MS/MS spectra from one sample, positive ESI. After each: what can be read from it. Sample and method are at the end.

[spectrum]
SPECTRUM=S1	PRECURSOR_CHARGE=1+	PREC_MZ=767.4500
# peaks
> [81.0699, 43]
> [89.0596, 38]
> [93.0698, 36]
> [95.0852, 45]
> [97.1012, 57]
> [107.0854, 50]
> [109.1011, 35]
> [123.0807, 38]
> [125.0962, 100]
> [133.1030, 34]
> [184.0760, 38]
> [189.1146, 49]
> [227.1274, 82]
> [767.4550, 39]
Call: Low-mass fragments fit 109.1011 C8H13+, 107.0854 C8H11+, 97.1012 C7H13+, 95.0852 C7H11+, 93.0698 C7H9+, 89.0596 C4H9O2+, 81.0699 C6H9+. Commonly read as 89.0596 (polyethylene glycol unit), though other structures fit. Eluted at 5.0 min.

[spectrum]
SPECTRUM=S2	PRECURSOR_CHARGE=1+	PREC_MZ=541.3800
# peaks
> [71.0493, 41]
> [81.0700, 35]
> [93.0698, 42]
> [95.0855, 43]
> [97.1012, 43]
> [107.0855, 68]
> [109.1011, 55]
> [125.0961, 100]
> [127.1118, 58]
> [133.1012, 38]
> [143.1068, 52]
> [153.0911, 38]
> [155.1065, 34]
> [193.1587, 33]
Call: Low-mass fragments fit 133.1012 C10H13+, 109.1011 C8H13+, 107.0855 C8H11+, 97.1012 C7H13+, 95.0855 C7H11+, 93.0698 C7H9+, 81.0700 C6H9+. Eluted at 4.9 min.

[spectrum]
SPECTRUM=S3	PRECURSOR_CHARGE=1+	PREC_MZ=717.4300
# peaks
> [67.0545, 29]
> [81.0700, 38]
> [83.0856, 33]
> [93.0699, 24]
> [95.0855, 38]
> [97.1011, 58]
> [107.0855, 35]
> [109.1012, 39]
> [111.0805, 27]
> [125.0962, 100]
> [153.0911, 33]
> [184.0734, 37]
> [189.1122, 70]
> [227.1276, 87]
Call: Low-mass fragments fit 109.1012 C8H13+, 107.0855 C8H11+, 97.1011 C7H13+, 95.0855 C7H11+, 93.0699 C7H9+, 83.0856 C6H11+, 81.0700 C6H9+, 67.0545 C5H7+. Eluted at 5.1 min.

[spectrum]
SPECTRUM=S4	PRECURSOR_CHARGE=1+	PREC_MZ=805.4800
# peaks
> [55.0547, 26] <C4H7+>
> [67.0545, 26] <C5H7+>
> [81.0700, 45] <C6H9+>
> [83.0855, 26] <C6H11+>
> [93.0699, 28] <C7H9+>
> [95.0855, 48] <C7H11+>
> [97.1013, 49] <C7H13+>
> [107.0854, 50] <C8H11+>
> [109.1012, 38] <C8H13+>
> [111.0807, 26] <C7H11O+>
> [121.1011, 29] <C9H13+>
> [125.0961, 85]
> [189.1122, 47] <C9H17O4+>
> [227.1274, 100] <C12H19O4+>
Call: Ion formula probably C44H69O13+. Estimated probability 0.86. Eluted at 5.2 min.

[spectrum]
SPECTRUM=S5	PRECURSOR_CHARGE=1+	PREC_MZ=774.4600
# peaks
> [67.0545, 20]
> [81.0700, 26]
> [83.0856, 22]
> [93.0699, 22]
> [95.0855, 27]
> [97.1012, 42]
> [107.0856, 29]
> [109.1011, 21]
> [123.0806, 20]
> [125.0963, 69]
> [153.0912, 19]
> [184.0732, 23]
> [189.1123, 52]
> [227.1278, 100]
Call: Low-mass fragments fit 109.1011 C8H13+, 107.0856 C8H11+, 97.1012 C7H13+, 95.0855 C7H11+, 93.0699 C7H9+, 83.0856 C6H11+, 81.0700 C6H9+, 67.0545 C5H7+. Eluted at 5.1 min.

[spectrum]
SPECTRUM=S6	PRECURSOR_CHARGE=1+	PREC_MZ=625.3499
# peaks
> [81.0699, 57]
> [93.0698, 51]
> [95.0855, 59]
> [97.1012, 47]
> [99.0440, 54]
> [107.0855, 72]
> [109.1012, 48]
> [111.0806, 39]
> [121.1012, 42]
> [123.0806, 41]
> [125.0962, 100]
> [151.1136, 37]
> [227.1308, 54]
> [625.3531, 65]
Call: Low-mass fragments fit 121.1012 C9H13+, 109.1012 C8H13+, 107.0855 C8H11+, 97.1012 C7H13+, 95.0855 C7H11+, 93.0698 C7H9+, 81.0699 C6H9+. Eluted at 5.2 min.

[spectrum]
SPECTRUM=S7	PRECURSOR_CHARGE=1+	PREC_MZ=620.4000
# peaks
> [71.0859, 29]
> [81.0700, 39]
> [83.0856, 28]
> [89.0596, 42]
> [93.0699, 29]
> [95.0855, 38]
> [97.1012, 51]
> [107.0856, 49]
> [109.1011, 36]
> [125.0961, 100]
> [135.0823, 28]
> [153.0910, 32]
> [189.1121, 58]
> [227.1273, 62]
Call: Low-mass fragments fit 109.1011 C8H13+, 107.0856 C8H11+, 97.1012 C7H13+, 95.0855 C7H11+, 93.0699 C7H9+, 89.0596 C4H9O2+, 83.0856 C6H11+, 81.0700 C6H9+, 71.0859 C5H11+. Commonly read as 89.0596 (polyethylene glycol unit), though other structures fit. Candidate ion formulas, none certain: C31H58NO11+ 0.13. Eluted at 5.2 min.

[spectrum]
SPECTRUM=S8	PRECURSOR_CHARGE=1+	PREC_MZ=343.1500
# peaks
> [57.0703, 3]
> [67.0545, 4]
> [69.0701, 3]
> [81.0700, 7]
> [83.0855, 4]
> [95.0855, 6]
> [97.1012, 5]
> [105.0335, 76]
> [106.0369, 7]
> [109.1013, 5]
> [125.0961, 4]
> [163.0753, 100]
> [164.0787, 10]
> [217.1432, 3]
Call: Low-mass fragments fit 95.0855 C7H11+, 81.0700 C6H9+. Candidate ion formulas, none certain: C15H23N2O7+ 0.20. Eluted at 5.2 min.

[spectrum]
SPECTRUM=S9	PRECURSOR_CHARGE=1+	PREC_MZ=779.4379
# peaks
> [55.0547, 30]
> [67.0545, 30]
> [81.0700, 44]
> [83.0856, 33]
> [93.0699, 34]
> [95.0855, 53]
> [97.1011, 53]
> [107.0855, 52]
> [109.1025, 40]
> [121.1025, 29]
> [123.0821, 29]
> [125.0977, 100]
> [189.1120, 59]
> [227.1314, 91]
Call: Low-mass fragments fit 107.0855 C8H11+, 97.1011 C7H13+, 95.0855 C7H11+, 93.0699 C7H9+, 83.0856 C6H11+, 81.0700 C6H9+, 67.0545 C5H7+, 55.0547 C4H7+. Eluted at 5.1 min.

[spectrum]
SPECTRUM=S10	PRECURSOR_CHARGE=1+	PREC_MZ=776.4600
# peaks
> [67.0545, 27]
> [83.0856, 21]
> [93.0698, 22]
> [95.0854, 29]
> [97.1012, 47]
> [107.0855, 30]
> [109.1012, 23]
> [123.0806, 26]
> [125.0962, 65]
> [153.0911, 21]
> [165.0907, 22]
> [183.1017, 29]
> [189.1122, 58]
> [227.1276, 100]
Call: Low-mass fragments fit 109.1012 C8H13+, 107.0855 C8H11+, 97.1012 C7H13+, 95.0854 C7H11+, 93.0698 C7H9+, 83.0856 C6H11+, 67.0545 C5H7+. Eluted at 5.1 min.

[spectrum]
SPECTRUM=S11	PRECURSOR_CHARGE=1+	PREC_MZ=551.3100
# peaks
> [81.0700, 43] <C6H9+>
> [93.0699, 47] <C7H9+>
> [95.0855, 65] <C7H11+>
> [97.1010, 49] <C7H13+>
> [99.0439, 36] <C5H7O2+>
> [107.0855, 59] <C8H11+>
> [109.0649, 34] <C7H9O+>
> [109.1012, 48] <C8H13+>
> [121.1011, 38] <C9H13+>
> [123.0818, 37]
> [125.0962, 100]
> [149.0979, 41]
> [227.1276, 61] <C12H19O4+>
> [291.1996, 44]
Call: Ion formula probably C28H49NaO7P+. Another ion of the same compound would help confirm this. Estimated probability 0.78. Eluted at 5.1 min.

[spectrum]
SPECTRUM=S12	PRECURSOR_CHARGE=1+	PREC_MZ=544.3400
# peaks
> [59.0495, 100] <C3H7O+>
> [71.0494, 35] <C4H7O+>
> [81.0699, 40] <C6H9+>
> [93.0698, 43] <C7H9+>
> [95.0855, 44] <C7H11+>
> [99.0440, 44] <C5H7O2+>
> [107.0854, 51] <C8H11+>
> [109.0648, 30] <C7H9O+>
> [109.1011, 38] <C8H13+>
> [123.0804, 30]
> [125.0961, 77]
> [127.1119, 30] <C8H15O+>
> [133.1013, 31] <C10H13+>
> [143.1067, 29] <C8H15O2+>
Call: Ion C26H52NNaO7P+, likely [M+Na]+ of C26H52NO7P; structure open. Likely class: Glycerophospholipids. A better scan would help confirm this. Estimated probability 0.71. Eluted at 4.9 min.

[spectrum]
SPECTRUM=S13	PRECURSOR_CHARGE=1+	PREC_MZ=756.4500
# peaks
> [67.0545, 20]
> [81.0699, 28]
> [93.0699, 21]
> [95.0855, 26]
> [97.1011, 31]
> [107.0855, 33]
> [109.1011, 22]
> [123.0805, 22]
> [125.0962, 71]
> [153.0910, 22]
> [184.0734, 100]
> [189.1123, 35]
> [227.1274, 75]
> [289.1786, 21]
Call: Low-mass fragments fit 109.1011 C8H13+, 107.0855 C8H11+, 97.1011 C7H13+, 95.0855 C7H11+, 93.0699 C7H9+, 81.0699 C6H9+, 67.0545 C5H7+. Candidate ion formulas, none certain: C39H66NO13+ 0.17. Eluted at 5.2 min.

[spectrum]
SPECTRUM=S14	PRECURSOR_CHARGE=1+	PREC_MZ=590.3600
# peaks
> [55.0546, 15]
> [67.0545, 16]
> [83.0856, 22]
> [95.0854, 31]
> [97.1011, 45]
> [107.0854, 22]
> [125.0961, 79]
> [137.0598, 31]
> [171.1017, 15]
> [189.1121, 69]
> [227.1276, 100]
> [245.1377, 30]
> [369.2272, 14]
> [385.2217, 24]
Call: Low-mass fragments fit 107.0854 C8H11+, 97.1011 C7H13+, 95.0854 C7H11+, 83.0856 C6H11+, 67.0545 C5H7+, 55.0546 C4H7+. Candidate ion formulas, none certain: C33H53NO6P+ 0.32. Eluted at 4.9 min.

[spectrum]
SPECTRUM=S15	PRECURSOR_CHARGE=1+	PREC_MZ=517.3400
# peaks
> [57.0703, 50] <C4H9+>
> [71.0857, 55] <C5H11+>
> [83.0856, 37] <C6H11+>
> [87.0440, 30] <C4H7O2+>
> [89.0597, 100] <C4H9O2+>
> [97.1011, 39] <C7H13+>
> [109.1012, 27] <C8H13+>
> [121.0648, 29] <C8H9O+>
> [125.0961, 58]
> [133.0860, 55] <C6H13O3+>
> [175.0967, 33] <C8H15O4+>
> [189.1122, 36] <C9H17O4+>
> [227.1276, 42] <C12H19O4+>
> [245.1378, 39] <C12H21O5+>
Call: Ion formula probably C27H49O9+. Eluted at 5.2 min.

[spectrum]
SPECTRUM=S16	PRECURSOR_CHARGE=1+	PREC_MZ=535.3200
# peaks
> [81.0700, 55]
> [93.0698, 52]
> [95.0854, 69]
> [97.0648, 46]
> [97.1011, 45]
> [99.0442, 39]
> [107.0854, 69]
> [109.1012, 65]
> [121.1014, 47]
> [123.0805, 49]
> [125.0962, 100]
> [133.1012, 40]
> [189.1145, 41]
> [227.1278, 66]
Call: Low-mass fragments fit 133.1012 C10H13+, 121.1014 C9H13+, 109.1012 C8H13+, 107.0854 C8H11+, 97.1011 C7H13+, 95.0854 C7H11+, 93.0698 C7H9+, 81.0700 C6H9+. Eluted at 5.1 min.

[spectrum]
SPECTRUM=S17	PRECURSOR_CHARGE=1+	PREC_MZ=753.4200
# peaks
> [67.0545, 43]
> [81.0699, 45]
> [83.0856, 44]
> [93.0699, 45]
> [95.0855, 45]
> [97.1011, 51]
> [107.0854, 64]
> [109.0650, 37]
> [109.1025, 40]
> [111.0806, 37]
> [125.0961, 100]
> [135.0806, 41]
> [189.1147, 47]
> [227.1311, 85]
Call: Low-mass fragments fit 107.0854 C8H11+, 97.1011 C7H13+, 95.0855 C7H11+, 93.0699 C7H9+, 83.0856 C6H11+, 81.0699 C6H9+, 67.0545 C5H7+. Eluted at 5.1 min.

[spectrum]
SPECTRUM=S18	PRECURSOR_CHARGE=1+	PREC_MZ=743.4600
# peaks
> [81.0709, 10] <C6H9+>
> [83.0866, 10] <C6H11+>
> [86.0975, 9] <C5H12N+>
> [93.0711, 10] <C7H9+>
> [95.0868, 9] <C7H11+>
> [97.1024, 18] <C7H13+>
> [107.0870, 13]
> [109.1027, 10]
> [123.0823, 10]
> [125.0979, 34]
> [153.0933, 9]
> [184.0766, 100] <C12H10NO+>
> [189.1153, 21]
> [227.1320, 41]
Call: Ion formula probably C38H68N2O10P+. Estimated probability 0.58. Eluted at 5.1 min.

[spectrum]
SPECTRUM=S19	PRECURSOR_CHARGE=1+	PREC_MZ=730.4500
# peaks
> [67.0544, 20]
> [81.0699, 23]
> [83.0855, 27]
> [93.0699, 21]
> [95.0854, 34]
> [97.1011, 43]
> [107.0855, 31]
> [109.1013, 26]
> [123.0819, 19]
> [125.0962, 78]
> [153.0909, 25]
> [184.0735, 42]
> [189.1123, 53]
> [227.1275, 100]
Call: Low-mass fragments fit 109.1013 C8H13+, 107.0855 C8H11+, 97.1011 C7H13+, 95.0854 C7H11+, 93.0699 C7H9+, 83.0855 C6H11+, 81.0699 C6H9+, 67.0544 C5H7+. Candidate ion formulas, none certain: C34H69NO13P+ 0.10. Eluted at 5.2 min.

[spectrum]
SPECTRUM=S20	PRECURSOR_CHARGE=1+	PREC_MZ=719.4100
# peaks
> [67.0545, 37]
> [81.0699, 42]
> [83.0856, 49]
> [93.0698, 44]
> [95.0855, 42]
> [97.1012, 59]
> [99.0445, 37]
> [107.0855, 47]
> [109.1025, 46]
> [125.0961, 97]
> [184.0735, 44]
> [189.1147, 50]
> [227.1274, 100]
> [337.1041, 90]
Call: Low-mass fragments fit 107.0855 C8H11+, 97.1012 C7H13+, 95.0855 C7H11+, 93.0698 C7H9+, 83.0856 C6H11+, 81.0699 C6H9+, 67.0545 C5H7+. Eluted at 4.9 min.

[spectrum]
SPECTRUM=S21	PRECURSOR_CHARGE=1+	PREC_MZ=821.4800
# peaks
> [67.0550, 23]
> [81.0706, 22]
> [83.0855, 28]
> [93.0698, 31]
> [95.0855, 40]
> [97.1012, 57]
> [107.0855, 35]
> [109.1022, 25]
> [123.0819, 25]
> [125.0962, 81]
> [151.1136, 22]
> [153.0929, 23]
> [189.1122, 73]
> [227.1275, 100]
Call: Low-mass fragments fit 109.1022 C8H13+, 107.0855 C8H11+, 97.1012 C7H13+, 95.0855 C7H11+, 93.0698 C7H9+, 83.0855 C6H11+, 81.0706 C6H9+, 67.0550 C5H7+. Eluted at 5.0 min.

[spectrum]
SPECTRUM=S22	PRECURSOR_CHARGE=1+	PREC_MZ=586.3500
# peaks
> [59.0495, 31] <C3H7O+>
> [81.0699, 30] <C6H9+>
> [83.0856, 34] <C6H11+>
> [93.0698, 26] <C7H9+>
> [95.0854, 24] <C7H11+>
> [97.1011, 44] <C7H13+>
> [107.0854, 35] <C8H11+>
> [109.1012, 39] <C8H13+>
> [111.0804, 24] <C7H11O+>
> [123.0806, 24]
> [125.0962, 71]
> [189.1122, 47] <C9H17O4+>
> [213.1152, 26]
> [227.1276, 100] <C12H19O4+>
Call: Ion formula probably C30H53NO8P+. Another ion of the same compound would help confirm this. Estimated probability 0.53. Eluted at 4.9 min.

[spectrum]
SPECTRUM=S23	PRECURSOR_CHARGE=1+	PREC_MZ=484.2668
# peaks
> [57.0703, 15] <C4H9+>
> [71.0858, 17] <C5H11+>
> [81.0700, 17] <C6H9+>
> [85.1012, 9] <C6H13+>
> [88.0393, 66] <C3H6NO2+>
> [95.0855, 20] <C7H11+>
> [106.0499, 31] <C3H8NO3+>
> [107.0854, 10] <C8H11+>
> [109.1012, 13] <C8H13+>
> [125.0961, 11]
> [155.0104, 35] <C3H8O5P+>
> [299.2571, 100] <C18H35O3+>
> [300.2603, 23]
> [379.2243, 14] <C18H36O6P+>
Call: Tentatively the lipid LPS 15:0 (C21H42NO9P, [M+H]+). Estimated probability 0.58. Eluted at 5.0 min.

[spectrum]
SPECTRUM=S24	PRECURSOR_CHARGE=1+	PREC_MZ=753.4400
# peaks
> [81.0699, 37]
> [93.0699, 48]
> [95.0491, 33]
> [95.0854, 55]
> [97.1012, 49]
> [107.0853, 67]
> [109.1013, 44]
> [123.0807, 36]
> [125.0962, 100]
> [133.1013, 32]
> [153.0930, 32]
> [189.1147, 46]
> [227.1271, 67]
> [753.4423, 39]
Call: Low-mass fragments fit 133.1013 C10H13+, 109.1013 C8H13+, 107.0853 C8H11+, 97.1012 C7H13+, 95.0854 C7H11+, 93.0699 C7H9+, 81.0699 C6H9+. Eluted at 5.1 min.

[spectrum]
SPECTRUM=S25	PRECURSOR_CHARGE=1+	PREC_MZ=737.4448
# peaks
> [67.0546, 34] <C5H7+>
> [81.0700, 43] <C6H9+>
> [83.0857, 37] <C6H11+>
> [93.0708, 32] <C7H9+>
> [95.0856, 47] <C7H11+>
> [97.1012, 59] <C7H13+>
> [107.0854, 56] <C8H11+>
> [109.1012, 38] <C8H13+>
> [121.1026, 29]
> [123.0805, 32]
> [125.0962, 100]
> [189.1148, 47]
> [227.1311, 77]
> [737.4349, 49]
Call: Ion formula probably C40H65O12+. Estimated probability 0.87. Eluted at 5.1 min.

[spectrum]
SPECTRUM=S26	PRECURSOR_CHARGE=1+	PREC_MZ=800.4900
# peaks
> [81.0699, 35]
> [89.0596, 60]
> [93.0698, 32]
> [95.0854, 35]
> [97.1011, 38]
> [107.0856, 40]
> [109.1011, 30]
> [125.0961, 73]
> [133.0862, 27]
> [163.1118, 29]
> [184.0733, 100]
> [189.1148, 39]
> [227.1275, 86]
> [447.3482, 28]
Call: Low-mass fragments fit 109.1011 C8H13+, 107.0856 C8H11+, 97.1011 C7H13+, 95.0854 C7H11+, 93.0698 C7H9+, 89.0596 C4H9O2+, 81.0699 C6H9+. Commonly read as 89.0596 (polyethylene glycol unit), though other structures fit. Eluted at 5.2 min.

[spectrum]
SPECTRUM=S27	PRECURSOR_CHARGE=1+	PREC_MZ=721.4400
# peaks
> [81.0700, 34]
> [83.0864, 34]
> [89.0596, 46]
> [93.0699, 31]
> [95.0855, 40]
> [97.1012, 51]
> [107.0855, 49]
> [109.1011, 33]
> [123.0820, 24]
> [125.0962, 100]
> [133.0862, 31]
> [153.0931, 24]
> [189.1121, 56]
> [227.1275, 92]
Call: Low-mass fragments fit 109.1011 C8H13+, 107.0855 C8H11+, 97.1012 C7H13+, 95.0855 C7H11+, 93.0699 C7H9+, 89.0596 C4H9O2+, 83.0864 C6H11+, 81.0700 C6H9+. Commonly read as 89.0596 (polyethylene glycol unit), though other structures fit. Eluted at 5.1 min.

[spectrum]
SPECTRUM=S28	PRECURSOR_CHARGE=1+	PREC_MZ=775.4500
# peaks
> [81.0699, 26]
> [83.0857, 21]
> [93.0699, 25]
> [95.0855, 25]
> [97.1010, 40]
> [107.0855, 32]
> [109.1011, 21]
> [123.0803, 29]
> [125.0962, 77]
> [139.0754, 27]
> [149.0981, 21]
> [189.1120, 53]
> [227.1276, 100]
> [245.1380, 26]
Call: Low-mass fragments fit 109.1011 C8H13+, 107.0855 C8H11+, 97.1010 C7H13+, 95.0855 C7H11+, 93.0699 C7H9+, 83.0857 C6H11+, 81.0699 C6H9+. Eluted at 4.9 min.

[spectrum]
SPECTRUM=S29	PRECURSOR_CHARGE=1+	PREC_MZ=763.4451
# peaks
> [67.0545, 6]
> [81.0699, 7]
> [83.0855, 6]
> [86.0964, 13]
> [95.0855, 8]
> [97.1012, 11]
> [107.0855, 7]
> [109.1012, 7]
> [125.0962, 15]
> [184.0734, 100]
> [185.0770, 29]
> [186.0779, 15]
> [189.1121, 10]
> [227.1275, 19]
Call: Low-mass fragments fit 109.1012 C8H13+, 107.0855 C8H11+, 97.1012 C7H13+, 95.0855 C7H11+, 86.0964 C5H12N+, 83.0855 C6H11+, 81.0699 C6H9+, 67.0545 C5H7+. Eluted at 5.2 min.

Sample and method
Species: Homo sapiens
Acquired on: Q Exactive
Preparation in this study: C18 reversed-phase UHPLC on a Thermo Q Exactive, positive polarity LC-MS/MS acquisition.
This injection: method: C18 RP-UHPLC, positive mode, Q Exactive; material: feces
Study: ONR HumanStudy
Repository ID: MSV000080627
